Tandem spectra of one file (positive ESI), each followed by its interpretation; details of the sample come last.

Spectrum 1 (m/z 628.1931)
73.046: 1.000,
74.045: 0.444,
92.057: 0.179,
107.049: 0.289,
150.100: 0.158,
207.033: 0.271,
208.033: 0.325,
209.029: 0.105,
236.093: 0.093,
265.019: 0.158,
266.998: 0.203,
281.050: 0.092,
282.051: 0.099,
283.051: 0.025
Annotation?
Reads as siloxane background ion. (p = 0.95). Observed at 15.4 min.

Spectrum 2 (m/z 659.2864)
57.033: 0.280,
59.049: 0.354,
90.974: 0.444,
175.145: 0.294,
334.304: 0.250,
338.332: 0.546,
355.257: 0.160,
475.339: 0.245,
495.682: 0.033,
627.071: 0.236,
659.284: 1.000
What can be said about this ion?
Small ions: 59.049 C3H7O+, 57.033 C3H5O+. Observed at 15.4 min.

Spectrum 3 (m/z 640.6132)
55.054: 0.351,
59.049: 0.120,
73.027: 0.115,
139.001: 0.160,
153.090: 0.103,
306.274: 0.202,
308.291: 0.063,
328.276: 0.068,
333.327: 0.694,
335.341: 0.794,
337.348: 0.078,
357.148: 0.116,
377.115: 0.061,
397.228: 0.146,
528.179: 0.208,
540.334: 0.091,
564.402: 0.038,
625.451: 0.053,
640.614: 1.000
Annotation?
Small ions: 59.049 C3H7O+, 55.054 C4H7+. Observed at 15.4 min.

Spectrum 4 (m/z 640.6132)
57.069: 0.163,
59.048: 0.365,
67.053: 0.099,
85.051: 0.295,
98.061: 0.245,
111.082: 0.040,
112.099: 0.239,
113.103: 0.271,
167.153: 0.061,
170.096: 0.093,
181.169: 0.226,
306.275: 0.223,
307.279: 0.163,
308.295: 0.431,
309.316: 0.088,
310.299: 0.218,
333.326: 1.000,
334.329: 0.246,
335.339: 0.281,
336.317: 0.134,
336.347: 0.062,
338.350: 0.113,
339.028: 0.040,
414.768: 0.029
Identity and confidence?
Small ions: 170.096 C12H12N+, 167.153 C10H19N2+, 59.048 C3H7O+, 57.069 C4H9+. Observed at 15.4 min.

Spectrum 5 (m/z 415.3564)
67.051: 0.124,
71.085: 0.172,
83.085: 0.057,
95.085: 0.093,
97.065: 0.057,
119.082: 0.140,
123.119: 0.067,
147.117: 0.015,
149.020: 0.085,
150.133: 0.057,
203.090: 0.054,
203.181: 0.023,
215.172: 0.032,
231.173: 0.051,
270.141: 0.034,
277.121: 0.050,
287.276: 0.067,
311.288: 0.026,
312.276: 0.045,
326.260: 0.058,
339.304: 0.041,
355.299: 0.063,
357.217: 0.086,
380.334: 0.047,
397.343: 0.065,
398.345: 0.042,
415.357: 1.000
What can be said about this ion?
Ion formula probably C28H47O2+. Observed at 15.4 min.

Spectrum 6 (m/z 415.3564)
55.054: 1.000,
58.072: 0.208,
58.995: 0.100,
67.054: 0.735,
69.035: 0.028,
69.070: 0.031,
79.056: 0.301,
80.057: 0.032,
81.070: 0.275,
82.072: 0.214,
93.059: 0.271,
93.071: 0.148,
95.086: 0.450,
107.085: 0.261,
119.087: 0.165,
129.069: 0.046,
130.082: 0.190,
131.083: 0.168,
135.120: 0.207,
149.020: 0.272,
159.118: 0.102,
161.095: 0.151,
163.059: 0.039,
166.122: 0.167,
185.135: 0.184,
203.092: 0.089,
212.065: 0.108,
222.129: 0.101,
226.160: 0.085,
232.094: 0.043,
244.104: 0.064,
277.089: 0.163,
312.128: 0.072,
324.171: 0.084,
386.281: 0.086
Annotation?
Ion formula probably C28H47O2+. (p = 0.81). Observed at 15.4 min.
Assigned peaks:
  55.054: C4H7+
  67.054: C5H7+
  81.070: C6H9+
  93.071: C7H9+
  95.086: C7H11+
  107.085: C8H11+
  129.069: C10H9+
  161.095: C11H13O+

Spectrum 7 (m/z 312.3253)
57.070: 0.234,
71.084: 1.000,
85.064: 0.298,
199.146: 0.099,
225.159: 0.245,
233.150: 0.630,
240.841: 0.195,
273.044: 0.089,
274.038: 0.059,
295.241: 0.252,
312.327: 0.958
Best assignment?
Ion formula probably C20H42NO+. This scan alone may not settle the call. Observed at 15.4 min.

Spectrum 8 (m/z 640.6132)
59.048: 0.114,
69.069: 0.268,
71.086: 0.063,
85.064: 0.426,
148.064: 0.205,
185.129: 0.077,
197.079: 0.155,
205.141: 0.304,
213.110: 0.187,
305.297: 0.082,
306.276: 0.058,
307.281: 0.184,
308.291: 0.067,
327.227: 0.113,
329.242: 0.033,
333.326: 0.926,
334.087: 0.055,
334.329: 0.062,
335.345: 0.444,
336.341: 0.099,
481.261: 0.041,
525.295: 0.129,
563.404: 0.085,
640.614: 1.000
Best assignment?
Small ions: 71.086 C5H11+, 69.069 C5H9+, 59.048 C3H7O+. Observed at 15.5 min.

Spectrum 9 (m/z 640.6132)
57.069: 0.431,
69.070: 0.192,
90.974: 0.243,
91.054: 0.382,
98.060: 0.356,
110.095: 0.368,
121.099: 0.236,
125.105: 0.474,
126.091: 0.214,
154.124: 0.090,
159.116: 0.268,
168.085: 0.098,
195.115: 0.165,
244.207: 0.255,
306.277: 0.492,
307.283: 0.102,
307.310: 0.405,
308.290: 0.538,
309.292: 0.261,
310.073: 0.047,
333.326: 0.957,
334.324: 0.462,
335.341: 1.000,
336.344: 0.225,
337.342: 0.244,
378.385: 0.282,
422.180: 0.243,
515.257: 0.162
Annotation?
Small ions: 159.116 C12H15+, 110.095 C7H12N+, 98.060 C5H8NO+, 91.054 C7H7+, 69.070 C5H9+, 57.069 C4H9+. Commonly read as 91.054 (benzyl or tropylium), though other structures fit. Observed at 15.5 min.

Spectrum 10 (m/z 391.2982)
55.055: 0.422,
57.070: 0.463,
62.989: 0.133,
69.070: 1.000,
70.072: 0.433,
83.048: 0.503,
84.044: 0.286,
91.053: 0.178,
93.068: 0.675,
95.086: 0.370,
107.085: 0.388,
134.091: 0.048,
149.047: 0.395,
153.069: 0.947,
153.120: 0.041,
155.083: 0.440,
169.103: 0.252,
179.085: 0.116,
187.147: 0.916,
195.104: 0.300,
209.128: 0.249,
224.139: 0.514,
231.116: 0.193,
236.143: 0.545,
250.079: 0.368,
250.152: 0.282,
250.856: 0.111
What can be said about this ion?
Small ions: 107.085 C8H11+, 95.086 C7H11+, 91.053 C7H7+, 84.044 C4H6NO+, 69.070 C5H9+, 57.070 C4H9+, 55.055 C4H7+. Commonly read as 91.053 (benzyl or tropylium), 84.044 (glutamate or glutamine fragment), though other structures fit. Observed at 15.5 min.

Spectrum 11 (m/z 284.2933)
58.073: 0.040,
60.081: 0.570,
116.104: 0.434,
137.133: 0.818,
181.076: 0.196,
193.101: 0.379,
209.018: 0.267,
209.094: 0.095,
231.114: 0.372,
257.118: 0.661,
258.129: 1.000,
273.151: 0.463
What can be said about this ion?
Ion formula probably C18H38NO+. This scan alone may not settle the call. Some main peaks are unassigned, so the spectrum may be mixed. Observed at 15.5 min.

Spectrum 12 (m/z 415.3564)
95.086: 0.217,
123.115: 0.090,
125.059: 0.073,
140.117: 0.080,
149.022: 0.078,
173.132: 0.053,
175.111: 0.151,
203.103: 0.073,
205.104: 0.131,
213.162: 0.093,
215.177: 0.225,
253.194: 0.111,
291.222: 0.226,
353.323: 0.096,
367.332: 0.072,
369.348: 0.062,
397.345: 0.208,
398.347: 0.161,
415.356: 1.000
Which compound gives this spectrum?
Ion formula probably C28H47O2+. This scan alone may not settle the call. Observed at 15.5 min.

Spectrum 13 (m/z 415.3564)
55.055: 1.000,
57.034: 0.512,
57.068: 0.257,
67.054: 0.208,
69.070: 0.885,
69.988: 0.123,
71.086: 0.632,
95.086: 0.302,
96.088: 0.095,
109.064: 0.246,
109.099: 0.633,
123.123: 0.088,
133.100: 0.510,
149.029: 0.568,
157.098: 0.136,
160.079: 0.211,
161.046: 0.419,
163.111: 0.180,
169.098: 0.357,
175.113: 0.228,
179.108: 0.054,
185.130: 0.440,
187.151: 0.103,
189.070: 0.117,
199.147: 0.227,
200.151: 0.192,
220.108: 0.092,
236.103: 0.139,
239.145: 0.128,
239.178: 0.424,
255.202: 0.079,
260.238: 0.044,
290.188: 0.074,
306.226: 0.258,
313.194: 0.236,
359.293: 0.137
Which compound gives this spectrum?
Ion formula probably C28H47O2+. Observed at 15.5 min.

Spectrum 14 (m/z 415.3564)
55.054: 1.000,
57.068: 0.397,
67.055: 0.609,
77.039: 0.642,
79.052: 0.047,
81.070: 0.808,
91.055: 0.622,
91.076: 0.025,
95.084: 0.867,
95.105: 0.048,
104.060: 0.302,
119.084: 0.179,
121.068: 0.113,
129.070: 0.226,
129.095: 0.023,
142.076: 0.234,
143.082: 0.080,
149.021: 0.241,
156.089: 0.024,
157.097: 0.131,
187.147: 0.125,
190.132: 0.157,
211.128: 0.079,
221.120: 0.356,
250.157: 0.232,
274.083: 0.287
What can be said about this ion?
Ion formula probably C28H47O2+. (p = 0.57). Observed at 15.5 min.
Ranked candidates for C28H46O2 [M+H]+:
  0.20 4alpha-formyl-5alpha-cholest-8-en-3beta-ol, CC(C)CCCC(C)C1CCC2C3=C(CCC21C)C1(C)CCC(O)C(C=O)C1CC3
  0.10 CC(C)CCCC(C)C1CCC2C3CCC4CC(=O)C(=CO)CC4(C)C3CCC12C
  0.07 4alpha-formyl-5alpha-cholest-7-en-3beta-ol, CC(C)CCCC(C)C1CCC2C3=CCC4C(C=O)C(O)CCC4(C)C3CCC21C
  0.63 none of these
Assigned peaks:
  55.054: C4H7+
  67.055: C5H7+
  77.039: C6H5+
  81.070: C6H9+
  91.055: C7H7+
  129.070: C10H9+
  187.147: C14H19+

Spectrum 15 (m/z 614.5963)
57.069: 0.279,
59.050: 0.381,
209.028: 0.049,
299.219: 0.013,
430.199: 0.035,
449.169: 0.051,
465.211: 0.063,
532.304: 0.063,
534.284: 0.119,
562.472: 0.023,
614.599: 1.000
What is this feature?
Ion formula probably C40H76N3O+. This scan alone may not settle the call. Observed at 15.5 min.

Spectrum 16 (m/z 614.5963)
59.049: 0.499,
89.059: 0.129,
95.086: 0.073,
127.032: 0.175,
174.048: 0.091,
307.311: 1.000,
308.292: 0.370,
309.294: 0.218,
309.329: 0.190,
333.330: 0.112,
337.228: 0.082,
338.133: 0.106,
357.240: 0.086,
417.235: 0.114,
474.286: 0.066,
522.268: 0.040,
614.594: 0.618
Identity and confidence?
Ion formula probably C40H76N3O+. This scan alone may not settle the call. (p = 0.73). Observed at 15.5 min.
Ranked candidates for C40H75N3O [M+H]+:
  0.29 CCCCCCCCC=CCCCCCCCC(=O)NCCN1CCN=C1CCCCCCCC=CCCCCCCCC
  0.71 none of these
Assigned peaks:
  59.049: C3H7O+
  95.086: C7H11+
  307.311: C20H39N2+
  614.594: C40H76N3O+ (precursor)

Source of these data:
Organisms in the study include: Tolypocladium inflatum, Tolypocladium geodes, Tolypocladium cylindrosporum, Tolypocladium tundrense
Instrument: 6545 Q-TOF LC/MS
Preparation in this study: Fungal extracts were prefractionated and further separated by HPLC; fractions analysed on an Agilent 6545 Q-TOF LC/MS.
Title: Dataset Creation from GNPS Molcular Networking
